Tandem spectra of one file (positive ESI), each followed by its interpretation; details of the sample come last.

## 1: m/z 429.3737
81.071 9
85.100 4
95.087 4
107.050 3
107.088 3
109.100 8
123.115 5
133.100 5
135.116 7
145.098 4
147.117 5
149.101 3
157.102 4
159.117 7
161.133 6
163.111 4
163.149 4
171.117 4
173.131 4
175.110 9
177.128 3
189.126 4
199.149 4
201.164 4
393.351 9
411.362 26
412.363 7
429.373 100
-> Likely formula C29H48O2 ([M+H]+, ion C29H49O2+). Retention 564 s.
Ranked candidates for C29H48O2 [M+H]+: CCC(CCC(C)C1CCC2C3C(=O)C=C4CC(O)CCC4(C)C3CCC12C)C(C)C (0.24); 6alpha-hydroxystigmast-4-en-3-one, CCC(CCC(C)C1CCC2C3CC(O)C4=CC(=O)CCC4(C)C3CCC12C)C(C)C (0.10); CCC(CCC(C)C1CCC2C3C(C=O)=C4CC(O)CCC4(C)C3CCC12C)C(C)C (0.05); other (0.61)
Annotated peaks: m/z 429.373 C29H49O2+ precursor; m/z 411.362 C29H47O+ (H2O lost); m/z 393.351 C29H45+ (2 H2O lost); m/z 201.164 C15H21+; m/z 199.149 C15H19+; m/z 189.126 C13H17O+; m/z 177.128 C12H17O+; m/z 171.117 C13H15+; m/z 163.149 C12H19+; m/z 161.133 C12H17+; m/z 159.117 C12H15+; m/z 157.102 C12H13+; m/z 147.117 C11H15+; m/z 135.116 C10H15+; m/z 109.100 C8H13+; m/z 107.050 C7H7O+; m/z 95.087 C7H11+; m/z 81.071 C6H9+

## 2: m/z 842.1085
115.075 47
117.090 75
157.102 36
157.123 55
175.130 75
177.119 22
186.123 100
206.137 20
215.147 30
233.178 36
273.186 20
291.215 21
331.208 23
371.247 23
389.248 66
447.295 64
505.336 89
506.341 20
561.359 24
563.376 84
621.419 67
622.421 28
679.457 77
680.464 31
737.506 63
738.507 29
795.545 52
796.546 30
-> Small ions: 157.123 C9H17O2+, 157.102 C12H13+. Retention 601 s.

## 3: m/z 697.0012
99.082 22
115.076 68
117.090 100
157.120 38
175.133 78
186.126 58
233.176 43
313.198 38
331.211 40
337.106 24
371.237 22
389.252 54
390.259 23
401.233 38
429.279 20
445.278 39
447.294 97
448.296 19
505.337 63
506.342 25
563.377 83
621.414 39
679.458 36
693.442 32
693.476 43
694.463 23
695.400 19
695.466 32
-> Small ions: 115.076 C6H11O2+. Retention 545 s.

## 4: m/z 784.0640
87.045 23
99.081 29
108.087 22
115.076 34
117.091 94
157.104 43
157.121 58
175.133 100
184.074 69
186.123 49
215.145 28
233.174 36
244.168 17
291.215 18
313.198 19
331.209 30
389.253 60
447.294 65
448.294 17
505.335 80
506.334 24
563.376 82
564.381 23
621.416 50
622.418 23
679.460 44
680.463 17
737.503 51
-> Small ions: 115.076 C6H11O2+, 99.081 C6H11O+, 87.045 C4H7O2+. Retention 578 s.

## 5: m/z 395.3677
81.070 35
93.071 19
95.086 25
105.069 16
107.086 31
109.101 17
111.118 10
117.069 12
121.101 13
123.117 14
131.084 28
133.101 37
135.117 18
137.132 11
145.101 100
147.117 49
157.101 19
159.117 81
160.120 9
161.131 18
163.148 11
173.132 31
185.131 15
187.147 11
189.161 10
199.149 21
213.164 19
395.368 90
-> Best ion formula, uncertain: C29H47+. Retention 555 s.
Ranked candidates: Ikshusterol, CCC(CCC(C)C1CCC2C3C(O)C=C4CC(O)CCC4(C)C3CCC12C)C(C)C as [M+H-2H2O]+ (0.19); Stigmast-4-ene-3,6-diol, CCC(CCC(C)C1CCC2C3CC(O)C4=CC(O)CCC4(C)C3CCC12C)C(C)C as [M+H-2H2O]+ (0.04); CCC(CCC(C)C1CCC2C3C=CC4=CC=CCC4(C)C3CCC12C)C(C)C as [M+H]+ (0.04); other (0.73)
Annotated peaks: m/z 395.368 C29H47+ precursor; m/z 213.164 C16H21+; m/z 199.149 C15H19+; m/z 187.147 C14H19+; m/z 163.148 C12H19+; m/z 159.117 C12H15+; m/z 157.101 C12H13+; m/z 147.117 C11H15+; m/z 145.101 C11H13+; m/z 137.132 C10H17+; m/z 135.117 C10H15+; m/z 133.101 C10H13+; m/z 123.117 C9H15+; m/z 121.101 C9H13+; m/z 117.069 C9H9+; m/z 111.118 C8H15+; m/z 109.101 C8H13+; m/z 107.086 C8H11+; m/z 105.069 C8H9+; m/z 95.086 C7H11+; m/z 93.071 C7H9+; m/z 81.070 C6H9+

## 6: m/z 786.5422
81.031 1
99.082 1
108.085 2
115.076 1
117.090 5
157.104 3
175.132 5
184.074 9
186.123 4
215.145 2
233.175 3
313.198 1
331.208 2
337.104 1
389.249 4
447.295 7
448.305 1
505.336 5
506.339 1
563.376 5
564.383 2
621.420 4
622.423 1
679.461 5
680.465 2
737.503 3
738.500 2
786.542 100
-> Best ion formula, uncertain: C44H78NNaO7P+. This ion alone may not settle the call. Retention 577 s.
Annotated peaks: m/z 786.542 C44H78NNaO7P+ precursor; m/z 621.420 C35H60NO6P+•; m/z 233.175 C12H25O4+; m/z 215.145 C15H19O+; m/z 117.090 C6H13O2+; m/z 115.076 C6H11O2+; m/z 81.031 C3H6NaO+

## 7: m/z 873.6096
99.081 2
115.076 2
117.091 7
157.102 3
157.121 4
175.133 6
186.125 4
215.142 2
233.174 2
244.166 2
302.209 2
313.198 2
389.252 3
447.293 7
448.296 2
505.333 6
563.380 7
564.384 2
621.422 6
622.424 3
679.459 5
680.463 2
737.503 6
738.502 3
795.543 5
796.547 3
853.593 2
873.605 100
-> Small ions: 157.102 C12H13+, 115.076 C6H11O2+. Retention 615 s.

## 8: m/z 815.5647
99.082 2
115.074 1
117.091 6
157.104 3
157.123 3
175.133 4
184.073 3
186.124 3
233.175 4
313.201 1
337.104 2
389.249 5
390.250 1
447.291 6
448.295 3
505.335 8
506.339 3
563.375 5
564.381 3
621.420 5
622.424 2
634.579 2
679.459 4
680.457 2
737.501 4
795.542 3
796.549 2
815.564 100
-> Small ions: 157.123 C9H17O2+, 99.082 C6H11O+. Retention 589 s.

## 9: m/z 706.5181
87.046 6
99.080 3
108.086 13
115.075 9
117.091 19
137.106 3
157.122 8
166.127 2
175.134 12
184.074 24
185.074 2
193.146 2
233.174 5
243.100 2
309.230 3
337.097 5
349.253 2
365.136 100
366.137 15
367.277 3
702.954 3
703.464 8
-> Ranked ion formulas (unconfirmed): C41H73NO6P+ (76% of fragment height). Retention 555 s.

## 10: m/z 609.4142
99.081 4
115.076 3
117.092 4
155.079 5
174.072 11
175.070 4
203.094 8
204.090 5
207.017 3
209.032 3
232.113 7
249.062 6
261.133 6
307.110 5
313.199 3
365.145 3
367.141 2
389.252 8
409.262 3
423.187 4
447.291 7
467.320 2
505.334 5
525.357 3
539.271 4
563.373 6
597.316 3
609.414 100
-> Precursor loses C2H6O to 563.373. Small ions: 115.076 C6H11O2+. Retention 630 s.

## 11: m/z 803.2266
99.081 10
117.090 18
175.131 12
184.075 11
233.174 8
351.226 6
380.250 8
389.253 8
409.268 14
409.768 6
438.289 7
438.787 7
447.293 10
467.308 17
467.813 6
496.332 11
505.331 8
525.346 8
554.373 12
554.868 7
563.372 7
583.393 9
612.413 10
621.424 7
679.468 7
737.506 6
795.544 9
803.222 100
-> Unassigned. Retention 584 s.

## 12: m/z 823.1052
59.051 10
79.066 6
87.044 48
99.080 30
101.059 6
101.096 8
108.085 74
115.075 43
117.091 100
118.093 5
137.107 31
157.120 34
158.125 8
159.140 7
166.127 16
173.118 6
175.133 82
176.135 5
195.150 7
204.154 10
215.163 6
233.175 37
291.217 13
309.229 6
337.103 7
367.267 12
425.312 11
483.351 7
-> Small ions: 137.107 C8H13N2+, 87.044 C4H7O2+. Retention 604 s.

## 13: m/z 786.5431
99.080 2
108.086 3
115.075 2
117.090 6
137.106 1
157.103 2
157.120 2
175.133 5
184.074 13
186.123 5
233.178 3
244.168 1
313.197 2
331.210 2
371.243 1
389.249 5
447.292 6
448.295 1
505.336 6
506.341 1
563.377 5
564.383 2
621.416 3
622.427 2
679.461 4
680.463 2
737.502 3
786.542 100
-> Best ion formula, uncertain: C44H78NNaO7P+. This ion alone may not settle the call. Retention 576 s.
Annotated peaks: m/z 786.542 C44H78NNaO7P+ precursor; m/z 622.427 C35H61NO6P+; m/z 447.292 C26H42NO3P+•; m/z 244.168 C14H23NNaO+; m/z 233.178 C15H23NO+•; m/z 175.133 C9H19O3+; m/z 117.090 C6H13O2+; m/z 115.075 C6H11O2+; m/z 99.080 C6H11O+

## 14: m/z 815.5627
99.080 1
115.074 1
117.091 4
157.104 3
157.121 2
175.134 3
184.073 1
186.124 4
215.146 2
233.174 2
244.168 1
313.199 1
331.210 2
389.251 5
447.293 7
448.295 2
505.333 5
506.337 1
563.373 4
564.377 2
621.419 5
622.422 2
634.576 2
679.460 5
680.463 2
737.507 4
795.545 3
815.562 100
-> Best ion formula, uncertain: C46H81NaO8P+. This ion alone may not settle the call. Retention 592 s.

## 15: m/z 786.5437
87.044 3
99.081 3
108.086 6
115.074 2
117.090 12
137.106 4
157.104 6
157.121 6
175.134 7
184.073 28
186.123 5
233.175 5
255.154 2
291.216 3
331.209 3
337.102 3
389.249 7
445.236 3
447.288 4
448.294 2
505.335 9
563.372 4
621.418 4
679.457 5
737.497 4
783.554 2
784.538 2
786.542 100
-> Best ion formula, uncertain: C44H78NNaO7P+. This ion alone may not settle the call. Retention 575 s.
Annotated peaks: m/z 448.294 C24H44NNaO3P+; m/z 233.175 C12H25O4+; m/z 175.134 C9H19O3+; m/z 157.121 C9H17O2+; m/z 117.090 C6H13O2+; m/z 99.081 C6H11O+; m/z 87.044 C4H7O2+

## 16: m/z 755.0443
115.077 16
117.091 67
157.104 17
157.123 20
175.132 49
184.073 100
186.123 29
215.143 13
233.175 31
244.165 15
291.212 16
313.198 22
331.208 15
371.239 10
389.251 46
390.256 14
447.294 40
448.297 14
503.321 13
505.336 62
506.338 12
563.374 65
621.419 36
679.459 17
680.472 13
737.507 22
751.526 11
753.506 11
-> Small ions: 157.123 C9H17O2+, 115.077 C6H11O2+. Retention 565 s.

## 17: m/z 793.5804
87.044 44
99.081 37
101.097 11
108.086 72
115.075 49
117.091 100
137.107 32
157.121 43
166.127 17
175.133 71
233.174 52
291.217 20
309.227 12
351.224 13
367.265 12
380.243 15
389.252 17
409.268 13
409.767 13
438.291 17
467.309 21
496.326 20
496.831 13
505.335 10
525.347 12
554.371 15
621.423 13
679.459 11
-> Small ions: 137.107 C8H13N2+, 101.097 C6H13O+, 87.044 C4H7O2+. Retention 592 s.

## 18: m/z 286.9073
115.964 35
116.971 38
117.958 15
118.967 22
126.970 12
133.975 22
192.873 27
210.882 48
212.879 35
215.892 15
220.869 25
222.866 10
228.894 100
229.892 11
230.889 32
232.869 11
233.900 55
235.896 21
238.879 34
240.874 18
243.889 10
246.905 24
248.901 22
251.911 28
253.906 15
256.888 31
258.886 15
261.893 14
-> Likely inorganic or metal-containing ion. Retention 623 s.

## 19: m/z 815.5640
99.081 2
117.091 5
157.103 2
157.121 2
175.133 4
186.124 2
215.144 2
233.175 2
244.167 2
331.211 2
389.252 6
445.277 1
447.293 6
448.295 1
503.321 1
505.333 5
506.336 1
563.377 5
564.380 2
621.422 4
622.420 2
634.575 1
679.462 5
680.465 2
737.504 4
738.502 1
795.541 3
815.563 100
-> Best ion formula, uncertain: C46H81NaO8P+. This ion alone may not settle the call. Retention 593 s.

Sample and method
Source: Homo sapiens
MS platform: maXis
Preparation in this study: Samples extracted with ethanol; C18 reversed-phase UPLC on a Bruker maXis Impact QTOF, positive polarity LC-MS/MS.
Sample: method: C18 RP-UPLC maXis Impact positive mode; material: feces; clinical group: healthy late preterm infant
